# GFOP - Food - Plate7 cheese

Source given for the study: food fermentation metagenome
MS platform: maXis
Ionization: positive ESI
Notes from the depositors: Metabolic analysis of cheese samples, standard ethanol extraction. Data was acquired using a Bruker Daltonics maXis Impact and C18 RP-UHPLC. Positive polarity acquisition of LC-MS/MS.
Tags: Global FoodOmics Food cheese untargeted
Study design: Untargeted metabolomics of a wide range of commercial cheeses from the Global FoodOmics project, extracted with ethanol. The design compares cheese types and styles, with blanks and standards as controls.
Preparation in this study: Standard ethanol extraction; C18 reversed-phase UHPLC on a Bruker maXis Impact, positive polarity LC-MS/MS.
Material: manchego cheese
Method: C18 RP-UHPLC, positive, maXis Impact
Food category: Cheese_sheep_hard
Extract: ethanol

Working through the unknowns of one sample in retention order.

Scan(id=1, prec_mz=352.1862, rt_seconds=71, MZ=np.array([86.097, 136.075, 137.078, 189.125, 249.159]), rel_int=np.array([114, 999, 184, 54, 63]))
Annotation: [M+H]+ of C17H25N3O5; a weak lead is Tyr-Leu-Gly, CC(C)CC(NC(=O)C(N)Cc1ccc(O)cc1)C(=O)NCC(=O)O or something close to it. Class: Carboxylic acids and derivatives. (p = 0.51).
Candidates for C17H25N3O5 [M+H]+, with the chance of each: 0.33 Tyr-Leu-Gly, CC(C)CC(NC(=O)C(N)Cc1ccc(O)cc1)C(=O)NCC(=O)O | 0.16 Leu-Tyr-Gly, CC(C)CC(N)C(=O)NC(Cc1ccc(O)cc1)C(=O)NCC(=O)O | 0.09 Tyr-Gly-Ile, CCC(C)C(NC(=O)CNC(=O)C(N)Cc1ccc(O)cc1)C(=O)O | 0.09 Tyr-Ile-Gly, CCC(C)C(NC(=O)C(N)Cc1ccc(O)cc1)C(=O)NCC(=O)O | 0.07 Tyr-Gly-Leu, CC(C)CC(NC(=O)CNC(=O)C(N)Cc1ccc(O)cc1)C(=O)O | 0.26 none of these
Assigned peaks: 86.097 C5H12N+ | 136.075 C8H10NO+ | 249.159 C14H21N2O2+

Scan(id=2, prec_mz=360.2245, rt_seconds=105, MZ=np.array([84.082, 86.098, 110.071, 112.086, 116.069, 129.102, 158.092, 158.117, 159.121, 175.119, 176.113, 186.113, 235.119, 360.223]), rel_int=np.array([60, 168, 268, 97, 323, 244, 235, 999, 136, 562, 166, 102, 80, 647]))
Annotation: Low-mass fragments fit 158.092 C6H12N3O2+, 129.102 C6H13N2O+, 112.086 C5H10N3+, 110.071 C5H8N3+. Formula candidates: C15H30N5O5+, score 0.15. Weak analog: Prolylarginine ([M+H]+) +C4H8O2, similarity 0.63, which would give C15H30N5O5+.

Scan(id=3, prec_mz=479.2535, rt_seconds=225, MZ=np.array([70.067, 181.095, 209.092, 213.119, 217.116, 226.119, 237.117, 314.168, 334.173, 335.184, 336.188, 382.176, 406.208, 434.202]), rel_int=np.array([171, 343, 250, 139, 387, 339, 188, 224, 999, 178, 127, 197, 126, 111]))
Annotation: Ion formula probably C28H35N2O5+.

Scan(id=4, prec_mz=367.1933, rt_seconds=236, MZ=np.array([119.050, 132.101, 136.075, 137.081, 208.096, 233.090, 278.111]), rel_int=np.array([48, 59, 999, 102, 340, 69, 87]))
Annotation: Unknown.

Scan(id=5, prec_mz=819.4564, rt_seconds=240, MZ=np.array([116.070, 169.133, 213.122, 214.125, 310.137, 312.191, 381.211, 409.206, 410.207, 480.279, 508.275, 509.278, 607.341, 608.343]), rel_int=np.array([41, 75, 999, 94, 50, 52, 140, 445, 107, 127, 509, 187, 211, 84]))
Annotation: Ion formula probably C39H63N8O11+. (p = 0.51).
Assigned peaks: 116.070 C5H10NO2+ | 169.133 C9H17N2O+ | 213.122 C8H15N5O2+• | 312.191 C15H26N3O4+ | 381.211 C17H33O9+ | 607.341 C24H47N8O10+

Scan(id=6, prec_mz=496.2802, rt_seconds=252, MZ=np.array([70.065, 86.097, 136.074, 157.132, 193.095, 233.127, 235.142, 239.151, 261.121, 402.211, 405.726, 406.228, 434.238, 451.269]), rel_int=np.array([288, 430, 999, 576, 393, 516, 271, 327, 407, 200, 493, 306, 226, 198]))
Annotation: Low-mass fragments fit 86.097 C5H12N+, 70.065 C4H8N+.

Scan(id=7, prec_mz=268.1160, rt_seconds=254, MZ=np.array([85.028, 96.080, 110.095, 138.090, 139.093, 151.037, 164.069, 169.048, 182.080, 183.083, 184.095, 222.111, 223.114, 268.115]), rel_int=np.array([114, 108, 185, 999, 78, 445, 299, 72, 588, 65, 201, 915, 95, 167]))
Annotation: Composition C11H19NNaO5+; not identified further. This ion alone may not settle the call. (p = 0.91).
Assigned peaks: 85.028 C4H5O2+ | 96.080 C6H10N+ | 151.037 C6H8NaO3+ | 169.048 C8H9O4+ loss of C3H10NNaO | 182.080 C9H12NO3+ loss of C2H7NaO2 | 222.111 C10H17NNaO3+ loss of CH2O2 | 268.115 precursor

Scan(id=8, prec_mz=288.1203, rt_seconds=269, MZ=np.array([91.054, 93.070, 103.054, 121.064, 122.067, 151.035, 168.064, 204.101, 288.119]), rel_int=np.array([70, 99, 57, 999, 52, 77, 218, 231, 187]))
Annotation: Low-mass fragments fit 103.054 C8H7+, 93.070 C7H9+, 91.054 C7H7+.

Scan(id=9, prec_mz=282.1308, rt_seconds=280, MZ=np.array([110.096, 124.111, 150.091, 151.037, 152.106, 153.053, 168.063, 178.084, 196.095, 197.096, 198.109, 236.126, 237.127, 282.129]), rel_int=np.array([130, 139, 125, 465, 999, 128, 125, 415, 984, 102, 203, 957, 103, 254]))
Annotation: Ion formula probably C12H21NNaO5+. This ion alone may not settle the call. (p = 0.73).
Assigned peaks: 110.096 C7H12N+ | 124.111 C8H14N+ | 150.091 C9H12NO+ | 151.037 C6H8NaO3+ | 168.063 C6H11NNaO3+ | 178.084 C8H13NNaO2+ | 198.109 C8H17NNaO3+ loss of C4H4O2 | 236.126 C11H19NNaO3+ loss of CH2O2 | 282.129 precursor

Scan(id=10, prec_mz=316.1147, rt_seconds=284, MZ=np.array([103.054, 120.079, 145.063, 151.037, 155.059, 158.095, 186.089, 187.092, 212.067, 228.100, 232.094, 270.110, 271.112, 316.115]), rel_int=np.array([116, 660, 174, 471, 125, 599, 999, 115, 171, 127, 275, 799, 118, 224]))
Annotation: Precursor loses CH2O2 to 270.110. Low-mass fragments fit 103.054 C8H7+.

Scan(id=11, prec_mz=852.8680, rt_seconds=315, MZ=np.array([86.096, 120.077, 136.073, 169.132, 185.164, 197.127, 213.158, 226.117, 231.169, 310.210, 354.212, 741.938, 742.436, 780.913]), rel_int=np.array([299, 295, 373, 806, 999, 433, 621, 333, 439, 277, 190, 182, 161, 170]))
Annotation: Low-mass fragments fit 86.096 C5H12N+.

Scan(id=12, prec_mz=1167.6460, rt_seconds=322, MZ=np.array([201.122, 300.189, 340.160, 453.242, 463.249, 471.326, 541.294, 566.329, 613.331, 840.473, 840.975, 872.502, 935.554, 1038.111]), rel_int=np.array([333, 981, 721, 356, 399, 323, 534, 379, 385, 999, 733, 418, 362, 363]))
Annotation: Unassigned.

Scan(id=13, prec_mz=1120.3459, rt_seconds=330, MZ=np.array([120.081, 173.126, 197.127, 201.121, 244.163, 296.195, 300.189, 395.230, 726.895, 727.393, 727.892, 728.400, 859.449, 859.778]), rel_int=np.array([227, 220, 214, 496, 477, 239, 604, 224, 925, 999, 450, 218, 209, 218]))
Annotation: Low-mass fragments fit 120.081 C8H10N+.

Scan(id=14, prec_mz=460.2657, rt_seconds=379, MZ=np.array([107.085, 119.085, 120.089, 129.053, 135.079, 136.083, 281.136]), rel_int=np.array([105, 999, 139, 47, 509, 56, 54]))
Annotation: Low-mass fragments fit 119.085 C9H11+, 107.085 C8H11+. Formula candidates: C21H38N3O8+, score 0.09. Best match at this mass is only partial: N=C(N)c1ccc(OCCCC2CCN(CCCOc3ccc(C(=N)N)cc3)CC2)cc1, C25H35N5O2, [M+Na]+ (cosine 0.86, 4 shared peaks).

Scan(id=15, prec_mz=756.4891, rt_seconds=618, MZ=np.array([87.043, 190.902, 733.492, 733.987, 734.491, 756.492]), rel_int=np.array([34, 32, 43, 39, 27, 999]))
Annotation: Ion formula probably C40H70NO12+.

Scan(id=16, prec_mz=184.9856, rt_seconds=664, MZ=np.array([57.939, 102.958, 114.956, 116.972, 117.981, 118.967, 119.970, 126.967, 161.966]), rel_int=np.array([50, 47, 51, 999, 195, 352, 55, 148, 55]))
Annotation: Likely inorganic or metal-containing ion. (p = 0.80)
